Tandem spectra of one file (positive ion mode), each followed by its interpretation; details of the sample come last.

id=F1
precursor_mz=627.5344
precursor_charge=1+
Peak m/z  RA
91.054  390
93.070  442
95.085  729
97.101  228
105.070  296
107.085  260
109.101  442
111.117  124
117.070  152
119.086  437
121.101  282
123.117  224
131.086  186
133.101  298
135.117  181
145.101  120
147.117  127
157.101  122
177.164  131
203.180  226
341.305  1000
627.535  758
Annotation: Tentative composition C41H71O4+. Retention 1077 s.
Fragment ions: 91.054 C7H7+ | 93.070 C7H9+ | 95.085 C7H11+ | 97.101 C7H13+ | 105.070 C8H9+ | 107.085 C8H11+ | 109.101 C8H13+ | 111.117 C8H15+ | 117.070 C9H9+ | 119.086 C9H11+ | 121.101 C9H13+ | 123.117 C9H15+ | 131.086 C10H11+ | 133.101 C10H13+ | 135.117 C10H15+ | 145.101 C11H13+ | 147.117 C11H15+ | 157.101 C12H13+ | 177.164 C13H21+ | 203.180 C15H23+ | 341.305 C21H41O3+ | 627.535 C41H71O4+ (precursor)

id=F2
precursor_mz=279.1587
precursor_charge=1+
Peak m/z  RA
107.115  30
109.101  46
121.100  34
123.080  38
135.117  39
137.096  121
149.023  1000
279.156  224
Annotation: Ion C16H23O4+, likely [M+H]+ of C16H22O4; structure open. Estimated probability 0.96. Retention 1085 s.
Fragment ions: 109.101 C8H13+ | 137.096 C9H13O+ | 149.023 C8H5O3+
Chance of each structure for C16H22O4 [M+H]+: 30% Dibutyl phthalate, CCCCOC(=O)c1ccccc1C(=O)OCCCC | 7% Diisobutyl phthalate, CC(C)COC(=O)c1ccccc1C(=O)OCC(C)C | 5% MEHP, CCCCC(CC)COC(=O)c1ccccc1C(=O)O | 58% other

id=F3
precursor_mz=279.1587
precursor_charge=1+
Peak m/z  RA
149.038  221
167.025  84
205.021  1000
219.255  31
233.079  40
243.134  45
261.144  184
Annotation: Ion formula C16H23O4+; adduct and structure open. This scan alone may not settle the call. Some main peaks are unassigned, so the spectrum may be mixed. Retention 1086 s.

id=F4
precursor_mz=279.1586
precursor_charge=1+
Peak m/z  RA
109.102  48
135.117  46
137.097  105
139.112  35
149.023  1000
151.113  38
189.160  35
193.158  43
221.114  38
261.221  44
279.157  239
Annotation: Ion C16H23O4+, likely [M+H]+ of C16H22O4; structure open. Estimated probability 0.95. Retention 1095 s.
Fragment ions: 109.102 C8H13+ | 135.117 C10H15+ | 137.097 C9H13O+ | 149.023 C8H5O3+ | 193.158 C13H21O+ (loss of C3H2O3) | 279.157 C16H23O4+ (precursor)
Chance of each structure for C16H22O4 [M+H]+: 30% Dibutyl phthalate, CCCCOC(=O)c1ccccc1C(=O)OCCCC | 7% Diisobutyl phthalate, CC(C)COC(=O)c1ccccc1C(=O)OCC(C)C | 5% MEHP, CCCCC(CC)COC(=O)c1ccccc1C(=O)O | 58% other

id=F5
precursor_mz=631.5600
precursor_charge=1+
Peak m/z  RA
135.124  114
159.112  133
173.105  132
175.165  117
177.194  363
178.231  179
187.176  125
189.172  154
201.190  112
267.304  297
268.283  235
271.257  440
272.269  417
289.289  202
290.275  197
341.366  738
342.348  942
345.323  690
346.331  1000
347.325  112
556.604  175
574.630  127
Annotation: No formula scored well. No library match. Retention 1096 s.

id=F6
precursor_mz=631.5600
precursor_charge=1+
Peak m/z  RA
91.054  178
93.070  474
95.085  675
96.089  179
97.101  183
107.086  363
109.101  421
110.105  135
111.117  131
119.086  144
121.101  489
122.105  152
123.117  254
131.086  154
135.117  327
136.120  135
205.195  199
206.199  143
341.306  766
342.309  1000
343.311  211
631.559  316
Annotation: Fragments with one fitting formula: 135.117 C10H15+, 131.086 C10H11+, 123.117 C9H15+, 121.101 C9H13+, 119.086 C9H11+, 111.117 C8H15+, 109.101 C8H13+, 107.086 C8H11+, 97.101 C7H13+, 95.085 C7H11+, 93.070 C7H9+, 91.054 C7H7+. Commonly read as 91.054 (benzyl or tropylium), though other structures fit. No formula scored well. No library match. Retention 1118 s.

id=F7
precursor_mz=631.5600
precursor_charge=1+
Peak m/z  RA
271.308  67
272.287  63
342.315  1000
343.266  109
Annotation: Tentative formulas, best first: C36H75N2O6+ (50% of fragment height). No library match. Retention 1118 s.

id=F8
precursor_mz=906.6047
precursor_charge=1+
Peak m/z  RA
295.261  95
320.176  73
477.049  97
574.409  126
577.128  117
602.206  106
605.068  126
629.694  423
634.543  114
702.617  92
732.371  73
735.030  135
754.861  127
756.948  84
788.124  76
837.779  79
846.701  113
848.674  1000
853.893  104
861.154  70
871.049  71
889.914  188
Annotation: Tentative composition C47H89NO13P+. This scan alone may not settle the call. Some main peaks are unassigned, so the spectrum may be mixed. Retention 1124 s.

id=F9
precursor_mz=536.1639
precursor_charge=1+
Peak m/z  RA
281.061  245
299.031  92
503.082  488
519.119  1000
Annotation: Likely siloxane background ion. This scan alone may not settle the call. Estimated probability 0.93. Retention 1140 s.

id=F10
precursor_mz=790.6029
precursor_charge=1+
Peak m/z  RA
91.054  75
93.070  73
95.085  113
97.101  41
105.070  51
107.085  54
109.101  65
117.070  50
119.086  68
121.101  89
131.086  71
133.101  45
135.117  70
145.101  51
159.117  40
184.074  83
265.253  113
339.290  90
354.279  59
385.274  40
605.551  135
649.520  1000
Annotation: Fragments with one fitting formula: 145.101 C11H13+, 135.117 C10H15+, 131.086 C10H11+, 121.101 C9H13+, 119.086 C9H11+, 109.101 C8H13+, 107.085 C8H11+, 105.070 C8H9+, 95.085 C7H11+, 93.070 C7H9+, 91.054 C7H7+. No formula scored well. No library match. Retention 1145 s.

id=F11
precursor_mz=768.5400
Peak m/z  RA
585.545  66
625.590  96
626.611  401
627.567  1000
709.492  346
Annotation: Tentative composition C43H77NO8P+. What was isolated is the M+2 isotope of that ion. Retention 1173 s.

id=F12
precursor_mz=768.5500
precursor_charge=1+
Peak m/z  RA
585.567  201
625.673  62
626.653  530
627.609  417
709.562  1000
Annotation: Tentative composition C41H80NNaO8P+. This scan alone may not settle the call. Retention 1181 s.

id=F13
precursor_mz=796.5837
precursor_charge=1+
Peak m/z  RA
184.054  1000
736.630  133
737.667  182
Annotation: Tentative composition C45H83NO8P+. This scan alone may not settle the call. Some main peaks are unassigned, so the spectrum may be mixed. Retention 1184 s.

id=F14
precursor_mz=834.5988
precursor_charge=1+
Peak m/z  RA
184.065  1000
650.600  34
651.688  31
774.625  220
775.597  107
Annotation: Tentative composition C48H85NO8P+. This scan alone may not settle the call. Estimated probability 0.82. Retention 1196 s.

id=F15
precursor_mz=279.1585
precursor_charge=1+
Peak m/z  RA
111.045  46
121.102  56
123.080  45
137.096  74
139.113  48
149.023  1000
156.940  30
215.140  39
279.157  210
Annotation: Tentatively Dibutyl phthalate, CCCCOC(=O)c1ccccc1C(=O)OCCCC or a related isomer (C16H22O4, [M+H]+). Estimated probability 0.50. Retention 1199 s.
Fragment ions: 111.045 C6H7O2+ | 121.102 C9H13+ | 123.080 C8H11O+ | 137.096 C9H13O+ | 139.113 C9H15O+ | 149.023 C8H5O3+ | 279.157 C16H23O4+ (precursor)
Chance of each structure for C16H22O4 [M+H]+: 50% Dibutyl phthalate, CCCCOC(=O)c1ccccc1C(=O)OCCCC | 7% Diisobutyl phthalate, CC(C)COC(=O)c1ccccc1C(=O)OCC(C)C | 5% MEHP, CCCCC(CC)COC(=O)c1ccccc1C(=O)O | 38% other

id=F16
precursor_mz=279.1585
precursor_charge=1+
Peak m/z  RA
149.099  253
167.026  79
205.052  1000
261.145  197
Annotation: Ion formula C16H23O4+; adduct and structure open. This scan alone may not settle the call. Some main peaks are unassigned, so the spectrum may be mixed. Retention 1199 s.

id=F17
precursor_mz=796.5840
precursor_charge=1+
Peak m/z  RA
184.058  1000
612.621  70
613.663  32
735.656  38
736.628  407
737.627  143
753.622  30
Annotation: Tentative composition C45H83NO8P+. This scan alone may not settle the call. Retention 1201 s.

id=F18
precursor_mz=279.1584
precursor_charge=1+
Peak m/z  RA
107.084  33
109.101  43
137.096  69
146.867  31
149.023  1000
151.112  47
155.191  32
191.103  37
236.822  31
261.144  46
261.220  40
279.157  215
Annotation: Ion C16H23O4+, likely [M+H]+ of C16H22O4; structure open. Estimated probability 0.96. Retention 1208 s.
Fragment ions: 109.101 C8H13+ | 137.096 C9H13O+ | 149.023 C8H5O3+ | 151.112 C10H15O+ | 279.157 C16H23O4+ (precursor)
Chance of each structure for C16H22O4 [M+H]+: 30% Dibutyl phthalate, CCCCOC(=O)c1ccccc1C(=O)OCCCC | 7% Diisobutyl phthalate, CC(C)COC(=O)c1ccccc1C(=O)OCC(C)C | 5% MEHP, CCCCC(CC)COC(=O)c1ccccc1C(=O)O | 58% other

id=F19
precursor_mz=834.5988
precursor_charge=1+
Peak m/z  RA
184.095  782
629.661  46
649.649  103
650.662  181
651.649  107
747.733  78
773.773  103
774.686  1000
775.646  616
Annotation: Tentative composition C48H85NO8P+. Some main peaks are unassigned, so the spectrum may be mixed. Retention 1216 s.

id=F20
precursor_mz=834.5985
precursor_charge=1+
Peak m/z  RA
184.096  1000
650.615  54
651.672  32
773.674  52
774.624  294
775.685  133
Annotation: A weak lead: PC 40:6, C48H84NO8P, [M+H]+. Estimated probability 0.66. Retention 1224 s.
Fragment ions: 184.096 C9H14NO3+

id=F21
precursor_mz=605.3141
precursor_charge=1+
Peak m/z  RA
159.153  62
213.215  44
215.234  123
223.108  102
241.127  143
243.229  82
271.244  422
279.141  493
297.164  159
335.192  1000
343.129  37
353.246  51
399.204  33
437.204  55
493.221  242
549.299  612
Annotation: Ion formula C33H51O6P2+; adduct and structure open. This scan alone may not settle the call. Retention 1229 s.

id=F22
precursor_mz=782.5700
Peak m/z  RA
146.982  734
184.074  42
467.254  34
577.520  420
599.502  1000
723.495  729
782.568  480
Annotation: Probably PC 34:1, C42H82NO8P, as [M+Na]+. Estimated probability 0.77. Retention 1235 s.
Fragment ions: 146.982 C2H5NaO4P+ | 577.520 C37H69O4+ | 723.495 C39H73NaO8P+ (loss of C3H9N) | 782.568 C42H82NNaO8P+ (precursor)

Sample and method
Organism: Homo sapiens
Mass spectrometer: LTQ Orbitrap Velos
Preparation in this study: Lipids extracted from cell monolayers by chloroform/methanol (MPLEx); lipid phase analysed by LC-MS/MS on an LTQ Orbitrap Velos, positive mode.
Material: hepatocarcinoma cell line cells
Method: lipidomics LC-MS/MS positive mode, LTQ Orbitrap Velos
Treatment: Ebola virus infection
Extract: chloroform/methanol lipid phase (MPLEx)
Time: 72 h
Dataset: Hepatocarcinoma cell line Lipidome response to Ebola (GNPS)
